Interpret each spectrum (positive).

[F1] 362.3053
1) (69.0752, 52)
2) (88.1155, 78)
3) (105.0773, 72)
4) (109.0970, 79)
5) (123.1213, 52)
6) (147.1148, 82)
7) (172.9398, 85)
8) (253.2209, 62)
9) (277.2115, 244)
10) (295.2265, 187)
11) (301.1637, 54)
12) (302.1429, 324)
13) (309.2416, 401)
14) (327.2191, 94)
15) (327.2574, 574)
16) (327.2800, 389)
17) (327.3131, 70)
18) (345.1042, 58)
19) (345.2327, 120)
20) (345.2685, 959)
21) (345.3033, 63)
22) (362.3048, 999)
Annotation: Best ion formula, uncertain: C23H40NO2+. It comes off at 254 s.

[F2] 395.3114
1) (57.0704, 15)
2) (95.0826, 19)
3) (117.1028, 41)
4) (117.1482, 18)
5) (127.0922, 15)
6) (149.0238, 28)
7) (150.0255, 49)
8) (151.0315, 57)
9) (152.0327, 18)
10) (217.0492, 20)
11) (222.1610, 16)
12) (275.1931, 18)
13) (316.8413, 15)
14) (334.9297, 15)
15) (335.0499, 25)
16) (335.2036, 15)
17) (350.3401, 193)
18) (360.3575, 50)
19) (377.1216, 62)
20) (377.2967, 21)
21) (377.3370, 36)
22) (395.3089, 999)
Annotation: Low-mass fragments fit 117.1028 C5H13N2O+, 57.0704 C4H9+. It comes off at 254 s.

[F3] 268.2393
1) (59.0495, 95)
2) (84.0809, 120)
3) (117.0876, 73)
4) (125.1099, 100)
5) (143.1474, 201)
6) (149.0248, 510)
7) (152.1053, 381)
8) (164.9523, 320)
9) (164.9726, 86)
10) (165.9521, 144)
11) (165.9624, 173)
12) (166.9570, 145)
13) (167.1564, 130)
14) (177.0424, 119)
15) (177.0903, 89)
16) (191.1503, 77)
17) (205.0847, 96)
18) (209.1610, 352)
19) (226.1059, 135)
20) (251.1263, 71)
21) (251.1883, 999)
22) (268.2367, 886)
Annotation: Low-mass fragments fit 84.0809 C5H10N+, 59.0495 C3H7O+. It comes off at 266 s.

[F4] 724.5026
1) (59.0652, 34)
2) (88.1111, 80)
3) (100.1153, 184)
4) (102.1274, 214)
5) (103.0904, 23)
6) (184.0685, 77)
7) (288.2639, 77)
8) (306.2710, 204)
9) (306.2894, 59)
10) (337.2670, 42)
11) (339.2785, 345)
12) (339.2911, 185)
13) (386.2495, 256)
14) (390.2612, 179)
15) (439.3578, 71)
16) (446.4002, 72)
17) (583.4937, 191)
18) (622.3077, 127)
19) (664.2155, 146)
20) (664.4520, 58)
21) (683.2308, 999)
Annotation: Low-mass fragments fit 102.1274 C6H16N+, 88.1111 C5H14N+. It comes off at 301 s.

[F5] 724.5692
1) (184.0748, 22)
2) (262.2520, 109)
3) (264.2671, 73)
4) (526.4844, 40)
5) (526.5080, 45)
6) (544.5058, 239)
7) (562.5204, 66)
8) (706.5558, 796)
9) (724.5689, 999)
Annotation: The ion is C42H78NO8+. It comes off at 351 s.

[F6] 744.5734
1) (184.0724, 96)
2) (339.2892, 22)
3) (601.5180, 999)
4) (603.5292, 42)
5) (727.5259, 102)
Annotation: Tentative formulas, best first: C43H79NNaO7+ (score 0.10, explains 80%). It comes off at 358 s.

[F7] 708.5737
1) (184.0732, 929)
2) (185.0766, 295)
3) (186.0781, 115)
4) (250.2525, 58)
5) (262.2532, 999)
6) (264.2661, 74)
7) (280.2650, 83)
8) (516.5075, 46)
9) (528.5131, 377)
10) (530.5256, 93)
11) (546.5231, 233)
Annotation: Losses from the precursor: C6H10O5 to 546.5231, C6H12O6 to 528.5131. It comes off at 383 s.

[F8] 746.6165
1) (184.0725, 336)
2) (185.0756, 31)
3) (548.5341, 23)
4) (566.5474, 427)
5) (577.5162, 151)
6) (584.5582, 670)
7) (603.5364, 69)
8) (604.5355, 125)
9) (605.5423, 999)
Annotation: Tentative formulas, best first: C41H85N3O6P+ (score 0.45, explains 97%). It comes off at 414 s.

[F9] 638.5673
1) (159.1001, 32)
2) (203.1769, 25)
3) (264.2688, 98) <C18H34N+>
4) (265.2698, 107)
5) (266.2766, 42)
6) (339.2922, 76)
7) (341.3031, 36)
8) (379.2857, 101)
9) (383.3532, 656) <C24H47O3+>
10) (509.1700, 34)
11) (519.4761, 999) <C34H63O3+ (C5H13NO2 lost)>
12) (533.4929, 37)
13) (565.2422, 21)
14) (602.6046, 44)
15) (603.5339, 65) <C39H71O4+ (H2O + NH3 lost)>
16) (603.5579, 37)
17) (619.6288, 28)
18) (620.6240, 567)
19) (621.3026, 56)
20) (621.3268, 38)
21) (621.5573, 30)
Annotation: Likely formula C39H72O5 ([M+NH4]+, ion C39H76NO5+). It comes off at 523 s.

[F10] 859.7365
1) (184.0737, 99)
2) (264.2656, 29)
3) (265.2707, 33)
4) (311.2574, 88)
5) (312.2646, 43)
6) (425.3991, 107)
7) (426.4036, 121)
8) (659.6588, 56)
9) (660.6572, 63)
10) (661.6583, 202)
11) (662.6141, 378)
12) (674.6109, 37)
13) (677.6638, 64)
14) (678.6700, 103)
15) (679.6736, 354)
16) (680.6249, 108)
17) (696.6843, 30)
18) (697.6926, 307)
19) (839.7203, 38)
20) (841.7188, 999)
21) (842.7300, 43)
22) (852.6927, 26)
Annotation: Best ion formula, uncertain: C50H100NO9+. The selected precursor is its M+1 isotope peak. It comes off at 524 s.

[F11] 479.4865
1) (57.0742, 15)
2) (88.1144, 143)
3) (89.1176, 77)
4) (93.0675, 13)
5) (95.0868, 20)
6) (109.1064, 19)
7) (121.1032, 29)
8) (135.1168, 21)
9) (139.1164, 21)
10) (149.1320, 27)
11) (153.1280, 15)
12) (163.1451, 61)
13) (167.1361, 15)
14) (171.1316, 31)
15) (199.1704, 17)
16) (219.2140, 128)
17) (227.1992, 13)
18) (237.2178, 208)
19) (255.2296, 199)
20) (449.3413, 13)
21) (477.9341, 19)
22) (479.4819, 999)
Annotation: Low-mass fragments fit 153.1280 C10H17O+, 149.1320 C11H17+, 135.1168 C10H15+. It comes off at 559 s.

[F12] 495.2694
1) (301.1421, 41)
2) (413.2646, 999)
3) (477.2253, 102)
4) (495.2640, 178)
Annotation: Tentative formulas, best first: C23H44O9P+ (score 0.14, explains 58%); C25H39N2O8+ (score 0.08, explains 58%). It comes off at 690 s.

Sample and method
Organism: Mus musculus
Study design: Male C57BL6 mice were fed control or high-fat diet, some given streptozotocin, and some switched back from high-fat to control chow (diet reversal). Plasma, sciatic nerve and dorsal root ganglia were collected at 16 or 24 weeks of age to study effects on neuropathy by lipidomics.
This injection: strain: C57BL/6; treatment: high-fat diet, diet reversed to control; time: 24 weeks of age; material: sciatic nerve
Dataset: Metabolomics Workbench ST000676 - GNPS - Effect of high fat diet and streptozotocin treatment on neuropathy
Keywords: Metabolomics Workbench, ST000676, MS analysis
